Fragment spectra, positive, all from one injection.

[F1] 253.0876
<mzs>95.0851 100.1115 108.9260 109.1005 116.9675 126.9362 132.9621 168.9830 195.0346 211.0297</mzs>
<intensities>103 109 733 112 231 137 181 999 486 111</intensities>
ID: By mass alone: 109.1005 C8H13+, 95.0851 C7H11+. It comes off at 1991 s.

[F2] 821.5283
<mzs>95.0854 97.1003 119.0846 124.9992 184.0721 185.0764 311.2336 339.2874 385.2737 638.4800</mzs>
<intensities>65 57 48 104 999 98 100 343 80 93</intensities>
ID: By mass alone: 97.1003 C7H13+, 95.0854 C7H11+. It comes off at 1995 s.

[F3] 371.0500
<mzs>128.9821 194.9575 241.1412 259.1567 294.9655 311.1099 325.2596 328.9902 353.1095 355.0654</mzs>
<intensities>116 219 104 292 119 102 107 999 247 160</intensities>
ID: Reads as metal adduct ion. This scan alone may not settle the call. It comes off at 2000 s.

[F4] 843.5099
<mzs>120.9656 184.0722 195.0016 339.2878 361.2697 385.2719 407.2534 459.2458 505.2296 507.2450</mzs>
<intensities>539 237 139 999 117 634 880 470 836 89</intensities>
<annotation>"" "C9H12O4+•" "C3H9NaO6P+" "C21H39O3+" "C21H38NaO3+" "C25H37O3+" "" "C21H41NaO7P+" "C25H39NaO7P+" "C25H41NaO7P+"</annotation>
ID: C46H77NaO10P+; most likely C46H77O10P as [M+Na]+. No structure assigned. Likely class: Glycerophospholipids. It comes off at 2002 s.

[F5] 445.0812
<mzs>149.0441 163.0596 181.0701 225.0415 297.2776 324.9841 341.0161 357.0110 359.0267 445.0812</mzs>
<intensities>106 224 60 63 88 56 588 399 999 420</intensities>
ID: Reads as siloxane background ion. It comes off at 2005 s.

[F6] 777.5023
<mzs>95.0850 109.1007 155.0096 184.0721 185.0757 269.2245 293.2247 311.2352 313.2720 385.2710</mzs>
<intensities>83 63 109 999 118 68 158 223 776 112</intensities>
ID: By mass alone: 109.1007 C8H13+, 95.0850 C7H11+. It comes off at 2021 s.

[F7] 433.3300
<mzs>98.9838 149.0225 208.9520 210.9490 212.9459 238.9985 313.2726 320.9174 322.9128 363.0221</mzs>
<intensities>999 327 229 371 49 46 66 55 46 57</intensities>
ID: Tentative composition C27H45O4+. Much of the strong signal is not assigned to this ion. It comes off at 2024 s.

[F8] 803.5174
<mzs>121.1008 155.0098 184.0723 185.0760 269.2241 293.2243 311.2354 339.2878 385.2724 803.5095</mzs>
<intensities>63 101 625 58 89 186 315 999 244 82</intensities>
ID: By mass alone: 121.1008 C9H13+. It comes off at 2048 s.

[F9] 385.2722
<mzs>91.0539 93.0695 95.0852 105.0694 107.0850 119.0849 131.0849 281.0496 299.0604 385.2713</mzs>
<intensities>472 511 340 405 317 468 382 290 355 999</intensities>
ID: By mass alone: 131.0849 C10H11+, 119.0849 C9H11+, 107.0850 C8H11+, 105.0694 C8H9+, 95.0852 C7H11+, 93.0695 C7H9+, 91.0539 C7H7+. Commonly read as 91.0539 (benzyl or tropylium), though other structures fit. It comes off at 2053 s.

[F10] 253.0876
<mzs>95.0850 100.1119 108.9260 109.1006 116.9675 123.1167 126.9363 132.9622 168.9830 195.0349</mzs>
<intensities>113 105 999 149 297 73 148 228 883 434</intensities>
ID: By mass alone: 123.1167 C9H15+, 109.1006 C8H13+, 95.0850 C7H11+. It comes off at 2062 s.

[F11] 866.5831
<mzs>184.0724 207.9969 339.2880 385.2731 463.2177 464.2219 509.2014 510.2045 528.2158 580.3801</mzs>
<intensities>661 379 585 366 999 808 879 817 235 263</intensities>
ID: A weak lead: PS 42:5, C48H84NO10P, [M+H]+. It comes off at 2065 s.

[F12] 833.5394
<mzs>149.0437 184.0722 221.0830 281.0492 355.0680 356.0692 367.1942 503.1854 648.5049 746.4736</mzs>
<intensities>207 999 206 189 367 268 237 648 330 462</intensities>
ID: No annotation. It comes off at 2073 s.

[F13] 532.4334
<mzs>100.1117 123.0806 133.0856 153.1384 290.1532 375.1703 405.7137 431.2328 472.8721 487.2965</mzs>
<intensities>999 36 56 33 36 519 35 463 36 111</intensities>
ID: Tentative composition C33H58NO4+. This scan alone may not settle the call. Much of the strong signal is not assigned to this ion. It comes off at 2079 s.

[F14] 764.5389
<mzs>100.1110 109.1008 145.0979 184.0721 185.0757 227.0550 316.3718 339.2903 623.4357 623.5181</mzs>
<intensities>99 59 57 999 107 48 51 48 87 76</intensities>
<annotation>"C6H14N+" "C8H13+" "" "C5H15NO4P+" "" "C10H11O6+" "" "" "" ""</annotation>
ID: Tentative composition C40H79NO10P+. This scan alone may not settle the call. It comes off at 2102 s.

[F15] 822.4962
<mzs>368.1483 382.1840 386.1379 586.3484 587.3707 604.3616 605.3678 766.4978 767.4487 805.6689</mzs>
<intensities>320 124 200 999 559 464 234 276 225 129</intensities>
<annotation>"C21H22NO5+" "C19H28NO7+" "C24H20NO4+" "" "" "C37H50NO6+" "" "C47H69NNaO6+ (CN2O lost)" "" ""</annotation>
ID: C48H69N3NaO7+; most likely C48H69N3O7 as [M+Na]+. No structure assigned. This scan alone may not settle the call. It comes off at 2110 s.
Structure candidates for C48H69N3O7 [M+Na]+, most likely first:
- CC(C)(C)c1cc(Cn2c(=O)n(Cc3cc(C(C)(C)C)c(O)c(C(C)(C)C)c3)c(=O)n(Cc3cc(C(C)(C)C)c(O)c(C(C)(C)CO)c3)c2=O)cc(C(C)(C)C)c1O (in silico) (5%)
- CC(C)(C)c1cc(Cn2c(=O)n(Cc3cc(C(C)(C)C)c(O)c(C(C)(C)C)c3)c(=O)n(C(O)c3cc(C(C)(C)C)c(O)c(C(C)(C)C)c3)c2=O)cc(C(C)(C)C)c1O (in silico) (3%)
- CC(C)(C)c1cc(Cn2c(=O)n(Cc3cc(C(C)(C)C)c(O)c(C(C)(C)C)c3)c(=O)n(Cc3cc(C(C)(C)C)c(O)c(C(C)(C)C)c3O)c2=O)cc(C(C)(C)C)c1O (in silico) (3%)
- other (89%)

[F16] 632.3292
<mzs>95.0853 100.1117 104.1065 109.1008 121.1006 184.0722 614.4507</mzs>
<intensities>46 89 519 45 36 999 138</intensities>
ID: By mass alone: 104.1065 C5H14NO+, 100.1117 C6H14N+. Commonly read as 104.1065 (choline), though other structures fit. It comes off at 2113 s.

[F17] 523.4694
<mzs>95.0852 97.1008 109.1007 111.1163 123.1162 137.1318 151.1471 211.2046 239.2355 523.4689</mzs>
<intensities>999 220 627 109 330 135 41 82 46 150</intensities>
<annotation>"C7H11+" "C7H13+" "C8H13+" "C8H15+" "C9H15+" "C10H17+" "C11H19+" "C14H27O+" "C16H31O+" "C33H63O4+ precursor"</annotation>
ID: Tentative composition C33H63O4+. It comes off at 2120 s.

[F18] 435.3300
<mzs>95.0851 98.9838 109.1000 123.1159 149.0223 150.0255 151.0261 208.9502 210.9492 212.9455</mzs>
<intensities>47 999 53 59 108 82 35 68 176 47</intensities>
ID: By mass alone: 123.1159 C9H15+, 109.1000 C8H13+. It comes off at 2133 s.

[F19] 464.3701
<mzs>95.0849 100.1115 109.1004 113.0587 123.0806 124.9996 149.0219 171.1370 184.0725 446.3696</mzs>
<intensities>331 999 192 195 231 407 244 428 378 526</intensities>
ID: By mass alone: 123.0806 C8H11O+, 109.1004 C8H13+, 100.1115 C6H14N+, 95.0849 C7H11+. It comes off at 2137 s.

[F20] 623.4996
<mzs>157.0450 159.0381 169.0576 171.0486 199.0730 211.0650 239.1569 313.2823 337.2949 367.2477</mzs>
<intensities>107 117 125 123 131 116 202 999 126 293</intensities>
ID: The ion is C41H67O4+. This scan alone may not settle the call. Much of the strong signal is not assigned to this ion. It comes off at 2142 s.

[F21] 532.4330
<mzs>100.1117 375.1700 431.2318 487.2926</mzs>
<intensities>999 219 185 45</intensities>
<annotation>"C6H14N+" "" "" ""</annotation>
ID: Tentative composition C33H58NO4+. This scan alone may not settle the call. It comes off at 2143 s.

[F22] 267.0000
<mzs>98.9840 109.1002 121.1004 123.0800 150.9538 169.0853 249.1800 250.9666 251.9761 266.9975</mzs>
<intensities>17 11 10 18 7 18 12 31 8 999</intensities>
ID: Unknown. It comes off at 2168 s.

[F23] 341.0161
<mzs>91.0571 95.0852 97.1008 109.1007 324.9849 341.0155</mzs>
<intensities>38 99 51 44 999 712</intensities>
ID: By mass alone: 97.1008 C7H13+, 95.0852 C7H11+. Candidate ion formulas, none certain: C10H15O9P2+ (score 0.43, explains 63%). It comes off at 2170 s.

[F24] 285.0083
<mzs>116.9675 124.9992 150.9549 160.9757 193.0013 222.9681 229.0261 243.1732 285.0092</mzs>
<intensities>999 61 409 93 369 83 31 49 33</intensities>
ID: Reads as inorganic or metal-containing ion. It comes off at 2171 s.

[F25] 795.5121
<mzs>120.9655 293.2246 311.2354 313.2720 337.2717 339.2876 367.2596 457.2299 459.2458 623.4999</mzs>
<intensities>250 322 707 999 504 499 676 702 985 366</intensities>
<annotation>"" "C22H29+" "C22H31O+" "C19H37O3+" "C21H37O3+" "C21H39O3+" "" "" "" ""</annotation>
ID: C44H76O10P+; most likely C44H77O11P as [M+H-H2O]+. No structure assigned. Likely class: Glycerophospholipids. It comes off at 2174 s.

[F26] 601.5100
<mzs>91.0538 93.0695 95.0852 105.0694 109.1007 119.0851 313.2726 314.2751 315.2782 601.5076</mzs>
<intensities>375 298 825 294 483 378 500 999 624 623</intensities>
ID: By mass alone: 119.0851 C9H11+, 109.1007 C8H13+, 105.0694 C8H9+, 95.0852 C7H11+, 93.0695 C7H9+, 91.0538 C7H7+. Commonly read as 91.0538 (benzyl or tropylium), though other structures fit. It comes off at 2179 s.

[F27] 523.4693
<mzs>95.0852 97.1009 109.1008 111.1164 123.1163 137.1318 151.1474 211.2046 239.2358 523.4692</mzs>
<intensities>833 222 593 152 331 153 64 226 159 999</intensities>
<annotation>"C7H11+" "C7H13+" "C8H13+" "C8H15+" "C9H15+" "C10H17+" "C11H19+" "C14H27O+" "C16H31O+" "C33H63O4+ precursor"</annotation>
ID: Tentative composition C33H63O4+. It comes off at 2182 s.

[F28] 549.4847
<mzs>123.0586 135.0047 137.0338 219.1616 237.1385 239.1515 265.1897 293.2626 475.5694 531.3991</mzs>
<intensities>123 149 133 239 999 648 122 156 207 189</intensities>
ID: The ion is C35H65O4+. This scan alone may not settle the call. It comes off at 2186 s.

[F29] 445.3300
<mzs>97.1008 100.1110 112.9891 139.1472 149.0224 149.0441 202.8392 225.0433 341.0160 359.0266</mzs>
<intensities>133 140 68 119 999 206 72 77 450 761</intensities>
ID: Reads as siloxane background ion. It comes off at 2193 s.

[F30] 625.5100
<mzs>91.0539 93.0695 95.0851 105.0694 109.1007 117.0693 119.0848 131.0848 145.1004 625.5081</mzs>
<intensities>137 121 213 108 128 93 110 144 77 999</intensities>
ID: By mass alone: 145.1004 C11H13+, 131.0848 C10H11+, 119.0848 C9H11+, 117.0693 C9H9+, 109.1007 C8H13+, 105.0694 C8H9+, 95.0851 C7H11+, 93.0695 C7H9+, 91.0539 C7H7+. Commonly read as 91.0539 (benzyl or tropylium), though other structures fit. Candidate ion formulas, none certain: C36H69N2O6+ (score 0.24, explains 93%). It comes off at 2194 s.

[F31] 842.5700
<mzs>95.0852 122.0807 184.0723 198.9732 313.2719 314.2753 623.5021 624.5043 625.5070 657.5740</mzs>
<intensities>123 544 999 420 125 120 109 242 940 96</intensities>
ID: By mass alone: 122.0807 C4H12NO3+, 95.0852 C7H11+. It comes off at 2197 s.

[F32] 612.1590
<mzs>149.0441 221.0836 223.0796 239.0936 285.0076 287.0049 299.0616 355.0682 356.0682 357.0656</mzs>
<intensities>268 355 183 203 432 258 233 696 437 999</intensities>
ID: No annotation. It comes off at 2206 s.

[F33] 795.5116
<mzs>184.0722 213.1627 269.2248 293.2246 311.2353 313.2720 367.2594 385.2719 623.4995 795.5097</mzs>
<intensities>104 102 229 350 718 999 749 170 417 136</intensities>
<annotation>"C9H12O4+•" "C16H21+" "C20H29+" "C22H29+" "C22H31O+" "C19H37O3+" "C18H40O5P+" "C25H37O3+" "" "C44H76O10P+ precursor"</annotation>
ID: C44H76O10P+; most likely C44H77O11P as [M+H-H2O]+. No structure assigned. Likely class: Glycerophospholipids. It comes off at 2235 s.

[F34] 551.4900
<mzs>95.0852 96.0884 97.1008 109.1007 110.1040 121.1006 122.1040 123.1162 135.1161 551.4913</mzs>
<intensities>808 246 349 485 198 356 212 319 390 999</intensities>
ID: By mass alone: 135.1161 C10H15+, 123.1162 C9H15+, 121.1006 C9H13+, 109.1007 C8H13+, 97.1008 C7H13+, 95.0852 C7H11+. Candidate ion formulas, none certain: C37H63N2O+ (score 0.09, explains 65%). It comes off at 2237 s.

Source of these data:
Species: Mus musculus
Mass spectrometer: LTQ Orbitrap Velos
Time: 7 days
Method: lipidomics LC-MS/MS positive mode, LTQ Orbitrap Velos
Material: lung
Dataset: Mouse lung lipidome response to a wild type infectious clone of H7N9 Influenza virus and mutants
